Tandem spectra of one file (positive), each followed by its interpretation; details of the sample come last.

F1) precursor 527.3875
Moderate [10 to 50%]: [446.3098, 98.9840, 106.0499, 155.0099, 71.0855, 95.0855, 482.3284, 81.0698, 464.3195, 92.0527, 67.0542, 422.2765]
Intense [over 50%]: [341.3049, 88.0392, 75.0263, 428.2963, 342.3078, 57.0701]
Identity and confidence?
Ion formula probably C29H55N2O4S+. Eluted at 384 s.
Fragment ions: m/z 57.0701 C4H9+ | m/z 67.0542 C5H7+ | m/z 71.0855 C5H11+ | m/z 75.0263 C3H7S+ | m/z 81.0698 C6H9+ | m/z 88.0392 C3H6NO2+ | m/z 92.0527 C3H10NS+ | m/z 95.0855 C7H11+ | m/z 106.0499 C3H8NO3+ | m/z 341.3049 C21H41O3+ loss of C8H14N2OS | m/z 428.2963 C27H42NOS+ loss of C2H13NO3 | m/z 446.3098 C27H44NO2S+ loss of C2H11NO2 | m/z 464.3195 C27H46NO3S+ loss of C2H9NO | m/z 482.3284 C27H48NO4S+ loss of C2H7N

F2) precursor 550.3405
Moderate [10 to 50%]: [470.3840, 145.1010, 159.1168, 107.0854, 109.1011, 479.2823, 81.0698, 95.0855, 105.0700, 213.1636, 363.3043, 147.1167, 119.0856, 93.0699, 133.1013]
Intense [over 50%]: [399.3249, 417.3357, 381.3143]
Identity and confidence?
Composition C27H52NO8S+; not identified further. Likely class: Steroids and steroid derivatives. Eluted at 384 s.
Fragment ions: m/z 81.0698 C6H9+ | m/z 93.0699 C7H9+ | m/z 95.0855 C7H11+ | m/z 105.0700 C8H9+ | m/z 107.0854 C8H11+ | m/z 109.1011 C8H13+ | m/z 119.0856 C9H11+ | m/z 133.1013 C10H13+ | m/z 145.1010 C11H13+ | m/z 147.1167 C11H15+ | m/z 159.1168 C12H15+ | m/z 213.1636 C16H21+ | m/z 470.3840 C27H52NO5+ loss of SO3 | m/z 479.2823 C27H43O5S+ loss of H9NO3

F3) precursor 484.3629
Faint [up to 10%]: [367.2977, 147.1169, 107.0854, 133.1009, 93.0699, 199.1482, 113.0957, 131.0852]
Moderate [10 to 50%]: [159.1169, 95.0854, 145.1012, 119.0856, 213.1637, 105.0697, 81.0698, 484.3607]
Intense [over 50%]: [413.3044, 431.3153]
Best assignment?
C27H50NO6+; most likely C27H46O6 as [M+NH4]+. No structure assigned. Likely class: Steroids and steroid derivatives. Eluted at 384 s.
Fragment ions: m/z 81.0698 C6H9+ | m/z 93.0699 C7H9+ | m/z 95.0854 C7H11+ | m/z 105.0697 C8H9+ | m/z 107.0854 C8H11+ | m/z 113.0957 C7H13O+ | m/z 119.0856 C9H11+ | m/z 131.0852 C10H11+ | m/z 133.1009 C10H13+ | m/z 145.1012 C11H13+ | m/z 147.1169 C11H15+ | m/z 159.1169 C12H15+ | m/z 199.1482 C15H19+ | m/z 213.1637 C16H21+ | m/z 413.3044 C27H41O3+ loss of H9NO3 | m/z 431.3153 C27H43O4+ loss of 2 H2O + NH3 | m/z 484.3607 C27H50NO6+ (precursor)
Structure candidates for C27H46O6 [M+NH4]+, most likely first: CC(CCC(O)C(C)C(=O)O)C1CCC2C3C(O)CC4CC(O)CCC4(C)C3CC(O)C12C 0.16 | CC(CCCC(CO)C(=O)O)C1CCC2C3C(O)CC4CC(O)CCC4(C)C3CC(O)C12C 0.15 | CC(CC(O)CC(C)C1CCC2C3C(O)CC4CC(O)CCC4(C)C3CC(O)C12C)C(=O)O 0.09 | CC(CCCC(C)C1CCC2C3C(O)C(O)C4CC(O)CCC4(C)C3CC(O)C12C)C(=O)O 0.04 | CC(CCC(O)C(C)C1CCC2C3C(O)CC4CC(O)CCC4(C)C3CC(O)C12C)C(=O)O 0.03 | not listed 0.53

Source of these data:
Organism or sample type: Mus musculus
Instrument: Q Exactive
This injection: genotype: Baat knockout; material: ileum; extract: 70% methanol
Data set: BAAT knockout mouse metabolome
Accession: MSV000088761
